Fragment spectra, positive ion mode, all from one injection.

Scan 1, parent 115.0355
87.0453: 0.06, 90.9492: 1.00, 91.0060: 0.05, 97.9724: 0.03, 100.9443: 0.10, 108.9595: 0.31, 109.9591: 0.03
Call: Likely inorganic or metal-containing ion. Confidence 0.80. Retention time: 0.4 min.

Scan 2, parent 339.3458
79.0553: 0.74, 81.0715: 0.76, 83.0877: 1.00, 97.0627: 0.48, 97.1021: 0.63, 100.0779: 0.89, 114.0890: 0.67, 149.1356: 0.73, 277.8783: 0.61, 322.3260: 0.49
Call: Not annotated. Retention time: 0.8 min.

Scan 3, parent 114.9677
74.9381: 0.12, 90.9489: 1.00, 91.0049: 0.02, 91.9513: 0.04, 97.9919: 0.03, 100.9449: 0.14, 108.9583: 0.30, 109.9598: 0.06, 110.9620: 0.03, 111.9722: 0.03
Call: Likely inorganic or metal-containing ion. Confidence 0.80. Retention time: 1.0 min.

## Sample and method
Acquired on: maXis
This injection: run type: pooled QC
Dataset: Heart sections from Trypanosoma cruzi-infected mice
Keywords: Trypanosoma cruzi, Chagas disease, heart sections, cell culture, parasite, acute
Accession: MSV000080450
